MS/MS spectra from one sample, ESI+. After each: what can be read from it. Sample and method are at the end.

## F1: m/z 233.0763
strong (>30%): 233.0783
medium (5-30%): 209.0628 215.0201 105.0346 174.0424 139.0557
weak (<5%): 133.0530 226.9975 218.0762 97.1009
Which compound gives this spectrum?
Fragments with one fitting formula: 97.1009 C7H13+. Observed at 146 s.

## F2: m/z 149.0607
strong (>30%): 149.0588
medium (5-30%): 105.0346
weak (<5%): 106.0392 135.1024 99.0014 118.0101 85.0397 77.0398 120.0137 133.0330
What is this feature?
No confident match or formula. Observed at 163 s.

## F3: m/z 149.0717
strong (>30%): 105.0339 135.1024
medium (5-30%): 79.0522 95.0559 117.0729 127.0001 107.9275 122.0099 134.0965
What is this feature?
Tentative composition C8H9N2O+. This scan alone may not settle the call. Confidence 0.84. Observed at 165 s.
Annotated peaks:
  m/z 105.0339 C7H5O+ (CH4N2 lost)

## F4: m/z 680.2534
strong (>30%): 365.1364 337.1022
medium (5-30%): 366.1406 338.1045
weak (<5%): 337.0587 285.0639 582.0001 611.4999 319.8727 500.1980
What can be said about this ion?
Ranked ion formulas (unconfirmed): C30H43NNaO15+ (77% of fragment height). Observed at 173 s.

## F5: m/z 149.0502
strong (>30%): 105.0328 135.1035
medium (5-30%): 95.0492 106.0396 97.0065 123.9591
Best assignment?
Not annotated. Observed at 209 s.

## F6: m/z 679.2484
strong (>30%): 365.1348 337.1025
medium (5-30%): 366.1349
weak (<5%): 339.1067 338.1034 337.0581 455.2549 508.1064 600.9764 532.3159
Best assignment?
Tentative composition C35H35N8O5S+. This scan alone may not settle the call. Confidence 0.56. Observed at 222 s.
Chance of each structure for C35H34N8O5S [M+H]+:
  [C-]#[N+]C(=Cc1cc2c(s1)-c1ccc(N(C)CCOC(=O)NCc3ccc(COc4nc(N)nc5nc[nH]c45)cc3)cc1C2(C)C)C(=O)OC (17%)
  COC(=O)C(C#N)=Cc1cc2c(s1)-c1ccc(N(C)CCOC(=O)NCc3ccc(COc4nc(N)nc5nc[nH]c45)cc3)cc1C2(C)C (10%)
  other (73%)

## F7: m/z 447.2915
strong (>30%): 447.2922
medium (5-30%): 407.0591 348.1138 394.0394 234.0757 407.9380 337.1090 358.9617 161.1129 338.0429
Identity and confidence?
Tentative composition C21H44NaO8+. Another ion of the same compound would help confirm this. Observed at 233 s.

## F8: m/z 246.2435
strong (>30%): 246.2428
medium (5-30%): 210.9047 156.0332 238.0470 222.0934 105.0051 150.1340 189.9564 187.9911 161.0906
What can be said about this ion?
Tentative composition C14H32NO2+. This scan alone may not settle the call. Observed at 235 s.

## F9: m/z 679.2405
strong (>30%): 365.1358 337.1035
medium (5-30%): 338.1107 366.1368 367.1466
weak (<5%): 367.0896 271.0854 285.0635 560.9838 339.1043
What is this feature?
Tentative composition C35H35N8O5S+. This scan alone may not settle the call. Confidence 0.50. Observed at 242 s.
Chance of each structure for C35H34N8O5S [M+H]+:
  [C-]#[N+]C(=Cc1cc2c(s1)-c1ccc(N(C)CCOC(=O)NCc3ccc(COc4nc(N)nc5nc[nH]c45)cc3)cc1C2(C)C)C(=O)OC (9%)
  COC(=O)C(C#N)=Cc1cc2c(s1)-c1ccc(N(C)CCOC(=O)NCc3ccc(COc4nc(N)nc5nc[nH]c45)cc3)cc1C2(C)C (4%)
  other (87%)

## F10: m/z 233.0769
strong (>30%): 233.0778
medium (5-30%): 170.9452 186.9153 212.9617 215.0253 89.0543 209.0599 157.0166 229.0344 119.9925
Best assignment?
Tentative composition C11H14NaO4+. Another ion of the same compound would help confirm this. Observed at 245 s.

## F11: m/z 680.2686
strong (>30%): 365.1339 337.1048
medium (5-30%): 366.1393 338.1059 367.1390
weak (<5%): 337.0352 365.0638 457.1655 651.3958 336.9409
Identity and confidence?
Ranked ion formulas (unconfirmed): C36H42NO12+ (66% of fragment height). Observed at 252 s.

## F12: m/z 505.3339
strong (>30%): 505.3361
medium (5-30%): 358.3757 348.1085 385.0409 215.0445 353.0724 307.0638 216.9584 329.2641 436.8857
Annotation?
Tentative composition C24H50NaO9+. Another ion of the same compound would help confirm this. Observed at 253 s.

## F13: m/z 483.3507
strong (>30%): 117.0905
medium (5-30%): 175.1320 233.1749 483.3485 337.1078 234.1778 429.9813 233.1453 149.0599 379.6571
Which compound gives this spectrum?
[M+H]+ of C24H50O9; best candidate, uncertain: PPG (8), CC(O)COC(C)COC(C)COC(C)COC(C)COC(C)COC(C)COC(C)CO. Likely class: Organooxygen compounds. Confidence 0.52. Observed at 256 s.
Annotated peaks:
  m/z 483.3485 precursor
  m/z 233.1749 C12H25O4+
  m/z 175.1320 C9H19O3+
  m/z 149.0599 C9H9O2+
  m/z 117.0905 C6H13O2+
Chance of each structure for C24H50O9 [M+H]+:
  PPG (8), CC(O)COC(C)COC(C)COC(C)COC(C)COC(C)COC(C)COC(C)CO (52%)
  other (48%)

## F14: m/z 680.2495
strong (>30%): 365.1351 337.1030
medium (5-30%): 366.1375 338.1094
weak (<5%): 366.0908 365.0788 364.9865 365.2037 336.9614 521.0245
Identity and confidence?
Tentative composition C35H35N8O5S+. What was isolated is the M+1 isotope of that ion. Confidence 0.64. Observed at 258 s.

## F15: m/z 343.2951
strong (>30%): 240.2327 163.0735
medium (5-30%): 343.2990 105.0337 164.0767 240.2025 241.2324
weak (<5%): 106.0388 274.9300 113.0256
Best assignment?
Tentative composition C19H39N2O3+. This scan alone may not settle the call. Observed at 269 s.

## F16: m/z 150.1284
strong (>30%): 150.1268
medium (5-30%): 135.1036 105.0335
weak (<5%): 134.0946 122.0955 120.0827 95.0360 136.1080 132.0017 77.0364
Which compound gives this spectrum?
Tentative composition C10H16N+. This scan alone may not settle the call. Confidence 0.89. Observed at 272 s.
Annotated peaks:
  m/z 150.1268 precursor
  m/z 135.1036 C9H13N+•
  m/z 122.0955 C8H12N+ (C2H4 lost)

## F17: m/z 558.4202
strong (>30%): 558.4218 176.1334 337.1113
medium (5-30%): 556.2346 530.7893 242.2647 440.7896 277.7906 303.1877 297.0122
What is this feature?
The ion is C27H60NO10+. This scan alone may not settle the call. Some main peaks are unassigned, so the spectrum may be mixed. Observed at 274 s.

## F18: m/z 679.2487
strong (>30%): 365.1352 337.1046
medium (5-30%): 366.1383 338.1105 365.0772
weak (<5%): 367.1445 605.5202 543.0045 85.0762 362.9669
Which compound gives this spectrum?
Tentative composition C35H35N8O5S+. This scan alone may not settle the call. Confidence 0.69. Observed at 289 s.
Annotated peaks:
  m/z 85.0762 C4H9N2+
Chance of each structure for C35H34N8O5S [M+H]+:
  [C-]#[N+]C(=Cc1cc2c(s1)-c1ccc(N(C)CCOC(=O)NCc3ccc(COc4nc(N)nc5nc[nH]c45)cc3)cc1C2(C)C)C(=O)OC (16%)
  COC(=O)C(C#N)=Cc1cc2c(s1)-c1ccc(N(C)CCOC(=O)NCc3ccc(COc4nc(N)nc5nc[nH]c45)cc3)cc1C2(C)C (8%)
  other (76%)

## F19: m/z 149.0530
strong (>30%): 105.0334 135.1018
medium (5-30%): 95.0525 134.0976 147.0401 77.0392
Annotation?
Unknown. Observed at 289 s.

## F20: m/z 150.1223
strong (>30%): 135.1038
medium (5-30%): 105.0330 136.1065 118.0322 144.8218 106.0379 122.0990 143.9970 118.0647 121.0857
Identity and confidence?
Unknown. Observed at 296 s.

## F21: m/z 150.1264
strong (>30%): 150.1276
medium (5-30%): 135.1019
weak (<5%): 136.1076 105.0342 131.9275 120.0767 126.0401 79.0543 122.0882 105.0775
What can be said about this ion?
Fragments with one fitting formula: 135.1019 C6H15O3+, 79.0543 C6H7+. Observed at 297 s.

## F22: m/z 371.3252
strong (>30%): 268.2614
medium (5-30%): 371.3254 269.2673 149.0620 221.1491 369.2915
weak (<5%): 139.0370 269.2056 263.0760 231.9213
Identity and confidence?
Tentative composition C21H43N2O3+. This scan alone may not settle the call. Observed at 306 s.

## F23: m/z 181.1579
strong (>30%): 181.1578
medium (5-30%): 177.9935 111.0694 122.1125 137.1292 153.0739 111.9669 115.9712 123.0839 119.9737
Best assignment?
Tentative composition C12H21O+. This scan alone may not settle the call. Observed at 307 s.

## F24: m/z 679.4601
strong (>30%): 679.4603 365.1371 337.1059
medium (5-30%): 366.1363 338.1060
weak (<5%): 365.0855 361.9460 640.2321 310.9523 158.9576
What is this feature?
Tentative composition C33H68NaO12+. Another ion of the same compound would help confirm this. Observed at 310 s.

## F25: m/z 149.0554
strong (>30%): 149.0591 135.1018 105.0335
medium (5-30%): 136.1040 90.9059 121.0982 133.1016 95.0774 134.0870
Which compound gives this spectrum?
Not annotated. Observed at 313 s.

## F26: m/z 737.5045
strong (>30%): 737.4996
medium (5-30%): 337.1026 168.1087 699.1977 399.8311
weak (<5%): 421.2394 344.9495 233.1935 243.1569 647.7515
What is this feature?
Tentative composition C36H74NaO13+. Another ion of the same compound would help confirm this. Observed at 327 s.

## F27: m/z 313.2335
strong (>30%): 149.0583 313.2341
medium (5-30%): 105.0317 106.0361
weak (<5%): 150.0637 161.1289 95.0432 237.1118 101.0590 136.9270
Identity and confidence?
Tentative composition C16H34NaO4+. Another ion of the same compound would help confirm this. Observed at 334 s.

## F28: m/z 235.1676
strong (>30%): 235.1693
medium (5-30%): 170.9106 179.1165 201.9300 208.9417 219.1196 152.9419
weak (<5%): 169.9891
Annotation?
Tentative composition C15H23O2+. This scan alone may not settle the call. Observed at 347 s.

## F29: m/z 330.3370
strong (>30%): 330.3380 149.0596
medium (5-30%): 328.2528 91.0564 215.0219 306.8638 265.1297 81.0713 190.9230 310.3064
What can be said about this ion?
The ion is C20H44NO2+. This scan alone may not settle the call. Observed at 349 s.

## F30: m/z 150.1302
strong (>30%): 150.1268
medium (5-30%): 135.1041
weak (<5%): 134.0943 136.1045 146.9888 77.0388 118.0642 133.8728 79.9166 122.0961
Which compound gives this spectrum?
No annotation. Observed at 351 s.

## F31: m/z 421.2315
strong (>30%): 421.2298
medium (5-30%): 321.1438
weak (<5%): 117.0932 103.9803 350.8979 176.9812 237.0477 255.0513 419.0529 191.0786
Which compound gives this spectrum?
[M+Na]+ of C18H39O7P; best candidate, uncertain: Tri(butoxyethyl)phosphate, CCCCOCCOP(=O)(OCCOCCCC)OCCOCCCC. Observed at 361 s.

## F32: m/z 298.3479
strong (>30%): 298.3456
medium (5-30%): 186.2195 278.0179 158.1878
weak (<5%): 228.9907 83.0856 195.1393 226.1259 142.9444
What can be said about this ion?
Tentative composition C20H44N+. This scan alone may not settle the call. Observed at 365 s.

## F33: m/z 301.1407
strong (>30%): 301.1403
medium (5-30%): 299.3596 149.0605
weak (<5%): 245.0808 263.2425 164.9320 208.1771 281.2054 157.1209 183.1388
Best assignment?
Tentative composition C16H22NaO4+. Observed at 369 s.

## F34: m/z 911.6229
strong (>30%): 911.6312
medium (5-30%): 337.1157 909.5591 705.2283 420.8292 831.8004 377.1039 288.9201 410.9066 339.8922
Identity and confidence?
Tentative composition C45H92NaO16+. Another ion of the same compound would help confirm this. Observed at 375 s.

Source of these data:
MS platform: maXis
Run type: blank
Study: Danone fermentation study
MassIVE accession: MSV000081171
